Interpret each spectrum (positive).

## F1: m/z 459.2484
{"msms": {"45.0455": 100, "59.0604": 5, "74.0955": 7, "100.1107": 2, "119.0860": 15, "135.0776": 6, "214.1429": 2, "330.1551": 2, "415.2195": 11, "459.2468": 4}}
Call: Formula candidates: C25H35N2O6+, score 0.27. Fragments with one fitting formula: 119.0860 C9H11+, 74.0955 C4H12N+. It comes off at 149.0 min.

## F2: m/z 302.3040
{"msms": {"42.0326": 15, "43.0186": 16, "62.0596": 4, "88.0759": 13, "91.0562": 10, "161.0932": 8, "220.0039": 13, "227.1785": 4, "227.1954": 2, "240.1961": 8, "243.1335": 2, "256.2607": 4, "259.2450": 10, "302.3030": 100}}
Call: Tentative composition C18H40NO2+. It comes off at 148.5 min.

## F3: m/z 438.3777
{"msms": {"43.0171": [15, "C2H3O+"], "45.0342": [100, "C2H5O+"], "89.0599": 47, "101.0557": 8, "119.0860": [12, "C9H11+"], "123.0793": [21, "C8H11O+"], "133.0846": 78, "195.1197": 21, "203.9867": 4, "239.1487": [59, "C10H23O6+"], "265.1092": 12, "276.1613": 8, "363.1662": 10, "386.3109": 24}}
Call: Tentatively 2-[2-[2-[2-(2-tridecoxyethoxy)ethoxy]ethoxy]ethoxy]ethanol, CCCCCCCCCCCCCOCCOCCOCCOCCOCCO or a related isomer (C23H48O6, [M+NH4]+). Estimated probability 0.51. It comes off at 149.1 min.
Structure candidates for C23H48O6 [M+NH4]+, most likely first: 2-[2-[2-[2-(2-tridecoxyethoxy)ethoxy]ethoxy]ethoxy]ethanol, CCCCCCCCCCCCCOCCOCCOCCOCCOCCO 18%; CCCCCCCCCCCC(C)OCCOCCOCCOCCOCCO (in silico) 5%; none of these 77%

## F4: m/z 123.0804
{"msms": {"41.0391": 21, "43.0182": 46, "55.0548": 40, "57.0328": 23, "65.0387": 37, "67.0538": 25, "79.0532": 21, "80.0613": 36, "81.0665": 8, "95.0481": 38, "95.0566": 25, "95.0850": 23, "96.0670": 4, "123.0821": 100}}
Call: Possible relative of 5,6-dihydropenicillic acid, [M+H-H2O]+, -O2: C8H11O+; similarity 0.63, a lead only. Formula candidates: C8H11O+, score 0.88. The first would be C8H10O as [M+H]+. If C8H11O+: peaks explained: 95.0850 C7H11+, 95.0481 C6H7O+, 79.0532 C6H7+, 67.0538 C5H7+, 65.0387 C5H5+, 57.0328 C3H5O+, 55.0548 C4H7+, 43.0182 C2H3O+, 41.0391 C3H5+. Losses from the precursor: CO to 95.0850, C2H4 to 95.0481. It comes off at 149.2 min.

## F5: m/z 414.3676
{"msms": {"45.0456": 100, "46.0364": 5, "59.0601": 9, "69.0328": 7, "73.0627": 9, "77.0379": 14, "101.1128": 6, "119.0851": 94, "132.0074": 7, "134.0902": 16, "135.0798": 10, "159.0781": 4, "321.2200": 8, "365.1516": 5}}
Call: Formula candidates: C23H48N3O3+, score 0.43. Fragments with one fitting formula: 119.0851 C9H11+, 77.0379 C6H5+, 59.0601 C2H7N2+. It comes off at 148.6 min.

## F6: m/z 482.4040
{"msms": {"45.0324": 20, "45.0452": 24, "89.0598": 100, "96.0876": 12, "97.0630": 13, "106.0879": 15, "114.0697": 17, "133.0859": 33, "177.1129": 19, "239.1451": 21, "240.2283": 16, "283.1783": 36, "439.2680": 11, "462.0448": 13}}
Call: Tentative composition C25H56NO7+. The call may need more than this one scan. It comes off at 149.2 min.

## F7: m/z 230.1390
{"msms": {"43.0543": [9, "C3H7+"], "66.0320": 5, "82.0646": [30, "C5H8N+"], "85.1009": [5, "C6H13+"], "93.0683": 7, "104.0526": 4, "107.0585": 7, "124.0871": [14, "C6H10N3+"], "148.0853": 24, "149.0811": [14, "C7H9N4+ loss of C5H7N"], "172.0824": 4, "189.1108": 9, "195.1120": 2, "230.1383": [100, "precursor"]}}
Call: Tentative composition C12H16N5+. The call may need more than this one scan. Estimated probability 0.79. It comes off at 149.1 min.

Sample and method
Source: Homo sapiens
Acquired on: 6545 Q-TOF LC/MS
Title: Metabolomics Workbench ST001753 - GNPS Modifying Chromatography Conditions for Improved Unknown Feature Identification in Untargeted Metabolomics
